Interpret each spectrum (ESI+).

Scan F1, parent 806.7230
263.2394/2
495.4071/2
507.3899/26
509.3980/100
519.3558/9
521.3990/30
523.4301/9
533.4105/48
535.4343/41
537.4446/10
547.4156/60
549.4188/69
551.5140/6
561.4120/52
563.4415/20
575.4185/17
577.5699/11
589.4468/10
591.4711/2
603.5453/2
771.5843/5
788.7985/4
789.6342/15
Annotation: Composition C50H96NO6+; not identified further. This scan alone may not settle the call. Some main peaks are unassigned, so the spectrum may be mixed. Retention time: 1617 s.

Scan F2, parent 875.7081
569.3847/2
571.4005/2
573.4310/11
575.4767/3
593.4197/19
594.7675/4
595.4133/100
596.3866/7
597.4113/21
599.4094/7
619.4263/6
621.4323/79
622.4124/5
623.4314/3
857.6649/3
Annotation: Composition C55H96NaO6+; not identified further. This scan alone may not settle the call. Some main peaks are unassigned, so the spectrum may be mixed. Retention time: 1604 s.

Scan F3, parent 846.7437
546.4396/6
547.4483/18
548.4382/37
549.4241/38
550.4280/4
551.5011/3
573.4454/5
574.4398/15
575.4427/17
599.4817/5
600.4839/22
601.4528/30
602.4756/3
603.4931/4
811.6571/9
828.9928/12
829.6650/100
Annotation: Composition C53H98NO6+; not identified further. What was isolated is the M+2 isotope of that ion. Retention time: 1599 s.

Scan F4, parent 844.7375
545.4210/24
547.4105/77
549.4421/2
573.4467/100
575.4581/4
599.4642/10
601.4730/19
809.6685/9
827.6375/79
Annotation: Tentative composition C53H98NO6+. Some main peaks are unassigned, so the spectrum may be mixed. Retention time: 1596 s.

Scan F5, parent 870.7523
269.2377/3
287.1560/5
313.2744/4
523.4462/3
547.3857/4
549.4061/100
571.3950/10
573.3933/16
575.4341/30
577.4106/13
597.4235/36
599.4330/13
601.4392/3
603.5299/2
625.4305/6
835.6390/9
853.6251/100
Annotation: Tentative composition C55H100NO6+. Some main peaks are unassigned, so the spectrum may be mixed. Retention time: 1619 s.

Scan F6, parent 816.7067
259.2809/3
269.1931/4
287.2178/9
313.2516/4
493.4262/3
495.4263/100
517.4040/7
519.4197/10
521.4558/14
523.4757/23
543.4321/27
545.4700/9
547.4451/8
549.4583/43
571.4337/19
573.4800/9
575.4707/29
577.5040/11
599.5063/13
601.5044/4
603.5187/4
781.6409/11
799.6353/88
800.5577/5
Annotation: Tentative composition C51H94NO6+. Retention time: 1585 s.

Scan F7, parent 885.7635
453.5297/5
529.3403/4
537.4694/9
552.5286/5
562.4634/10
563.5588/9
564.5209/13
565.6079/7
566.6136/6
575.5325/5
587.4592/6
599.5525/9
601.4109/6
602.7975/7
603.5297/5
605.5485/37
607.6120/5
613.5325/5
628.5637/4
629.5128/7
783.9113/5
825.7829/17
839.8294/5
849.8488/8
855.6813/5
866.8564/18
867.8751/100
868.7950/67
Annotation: Composition C55H101N2O6+; not identified further. Another ion of the same compound would help confirm this. Retention time: 1604 s.

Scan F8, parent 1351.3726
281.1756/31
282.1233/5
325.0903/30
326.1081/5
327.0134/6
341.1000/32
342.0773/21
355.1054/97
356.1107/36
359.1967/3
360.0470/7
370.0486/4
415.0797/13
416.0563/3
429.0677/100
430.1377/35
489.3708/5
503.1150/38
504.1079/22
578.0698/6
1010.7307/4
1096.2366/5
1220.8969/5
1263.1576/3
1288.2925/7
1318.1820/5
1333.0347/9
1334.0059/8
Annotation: Reads as siloxane background ion. This scan alone may not settle the call. Retention time: 1582 s.

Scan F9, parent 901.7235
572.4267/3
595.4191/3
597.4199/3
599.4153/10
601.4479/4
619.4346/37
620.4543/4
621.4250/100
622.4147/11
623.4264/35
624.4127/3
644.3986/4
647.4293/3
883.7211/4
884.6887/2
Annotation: Composition C57H98NaO6+; not identified further. This scan alone may not settle the call. Retention time: 1609 s.

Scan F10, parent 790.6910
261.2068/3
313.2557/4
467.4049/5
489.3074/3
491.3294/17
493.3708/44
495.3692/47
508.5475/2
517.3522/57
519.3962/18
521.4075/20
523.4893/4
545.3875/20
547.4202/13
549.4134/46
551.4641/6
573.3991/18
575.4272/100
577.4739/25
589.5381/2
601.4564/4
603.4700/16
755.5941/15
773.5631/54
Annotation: Tentative composition C49H92NO6+. Some main peaks are unassigned, so the spectrum may be mixed. Retention time: 1578 s.

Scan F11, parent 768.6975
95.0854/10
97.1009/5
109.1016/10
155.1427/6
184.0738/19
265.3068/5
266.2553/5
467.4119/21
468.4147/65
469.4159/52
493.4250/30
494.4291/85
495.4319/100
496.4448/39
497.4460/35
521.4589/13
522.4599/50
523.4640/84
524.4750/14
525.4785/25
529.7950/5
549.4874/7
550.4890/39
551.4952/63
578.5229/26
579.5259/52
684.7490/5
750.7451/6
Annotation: Tentative composition C47H92NO6+. What was isolated is the M+2 isotope of that ion. Retention time: 1591 s.

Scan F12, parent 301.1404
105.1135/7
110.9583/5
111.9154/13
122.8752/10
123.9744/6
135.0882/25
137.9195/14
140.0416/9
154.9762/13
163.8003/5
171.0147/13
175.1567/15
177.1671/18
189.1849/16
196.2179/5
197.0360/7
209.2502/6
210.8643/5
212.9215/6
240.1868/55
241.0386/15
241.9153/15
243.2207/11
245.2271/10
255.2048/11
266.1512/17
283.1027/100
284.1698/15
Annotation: Tentative composition C16H22NaO4+. This scan alone may not settle the call. Retention time: 1587 s.

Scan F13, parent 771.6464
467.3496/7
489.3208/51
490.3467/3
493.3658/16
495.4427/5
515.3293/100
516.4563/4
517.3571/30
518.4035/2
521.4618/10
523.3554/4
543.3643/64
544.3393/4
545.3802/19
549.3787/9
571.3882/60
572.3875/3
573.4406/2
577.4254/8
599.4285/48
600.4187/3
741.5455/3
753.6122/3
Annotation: Composition C47H88NaO6+; not identified further. This scan alone may not settle the call. Some main peaks are unassigned, so the spectrum may be mixed. Retention time: 1593 s.

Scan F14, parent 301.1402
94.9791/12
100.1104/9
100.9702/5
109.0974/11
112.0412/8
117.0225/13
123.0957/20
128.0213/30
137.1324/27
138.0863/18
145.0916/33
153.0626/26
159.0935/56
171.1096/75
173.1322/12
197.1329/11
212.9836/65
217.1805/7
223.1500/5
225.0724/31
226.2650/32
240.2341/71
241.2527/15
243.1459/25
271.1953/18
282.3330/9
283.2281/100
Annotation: Composition C16H22NaO4+; not identified further. Another ion of the same compound would help confirm this. Retention time: 1617 s.

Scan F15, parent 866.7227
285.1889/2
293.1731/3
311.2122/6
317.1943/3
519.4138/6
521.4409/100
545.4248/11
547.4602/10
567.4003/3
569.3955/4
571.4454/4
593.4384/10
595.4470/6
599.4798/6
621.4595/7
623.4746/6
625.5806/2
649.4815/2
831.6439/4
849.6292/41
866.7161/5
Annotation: Tentative composition C55H96NO6+. Retention time: 1571 s.

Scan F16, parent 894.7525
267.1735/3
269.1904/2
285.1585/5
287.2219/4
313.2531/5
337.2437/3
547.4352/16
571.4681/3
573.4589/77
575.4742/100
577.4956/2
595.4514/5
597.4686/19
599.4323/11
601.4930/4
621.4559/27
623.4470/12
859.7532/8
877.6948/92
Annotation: Tentative composition C57H100NO6+. Some main peaks are unassigned, so the spectrum may be mixed. Retention time: 1599 s.

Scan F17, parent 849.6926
95.0853/1 (C7H11+)
109.1012/1 (C8H13+)
121.1011/1 (C9H13+)
123.1170/1 (C9H15+)
211.2061/1 (C14H27O+)
263.2374/1 (C18H31O+)
303.2292/1 (C18H32NaO2+)
545.4568/1 (C35H61O4+)
547.4727/11 (C35H63O4+)
548.4771/1
549.4879/2 (C35H65O4+)
567.4399/2
569.4550/13
570.4582/1
571.4714/3
573.4880/3 (C37H65O4+)
593.4557/2 (C37H62NaO4+)
595.4706/4
599.5040/6 (C39H67O4+)
621.4866/8 (C39H66NaO4+)
622.4914/1
849.6942/100 (C53H94NaO6+ (precursor))
Annotation: Tentative composition C53H94NaO6+. Retention time: 1601 s.

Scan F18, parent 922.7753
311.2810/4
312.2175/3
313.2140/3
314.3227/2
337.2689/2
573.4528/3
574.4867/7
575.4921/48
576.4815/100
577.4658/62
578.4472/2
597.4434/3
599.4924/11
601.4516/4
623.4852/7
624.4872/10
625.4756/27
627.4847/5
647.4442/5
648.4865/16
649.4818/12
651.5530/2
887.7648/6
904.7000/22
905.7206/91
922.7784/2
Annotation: Composition C59H102NO6+; not identified further. What was isolated is the M+2 isotope of that ion. Retention time: 1611 s.

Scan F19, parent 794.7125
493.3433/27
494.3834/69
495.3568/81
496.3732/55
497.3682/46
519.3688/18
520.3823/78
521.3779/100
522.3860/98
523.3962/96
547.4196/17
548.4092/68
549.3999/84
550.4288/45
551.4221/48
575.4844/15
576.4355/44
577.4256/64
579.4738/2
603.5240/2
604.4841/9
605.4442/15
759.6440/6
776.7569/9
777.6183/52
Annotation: Tentative composition C49H94NO6+. What was isolated is the M+2 isotope of that ion. Retention time: 1592 s.

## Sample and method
Species: Homo sapiens
Mass spectrometer: LTQ Velos ETD
Study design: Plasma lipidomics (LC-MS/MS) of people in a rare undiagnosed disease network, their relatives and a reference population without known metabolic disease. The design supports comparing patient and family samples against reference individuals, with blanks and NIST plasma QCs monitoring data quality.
Method: LC-MS/MS lipidomics positive mode
Material: blood plasma
Clinical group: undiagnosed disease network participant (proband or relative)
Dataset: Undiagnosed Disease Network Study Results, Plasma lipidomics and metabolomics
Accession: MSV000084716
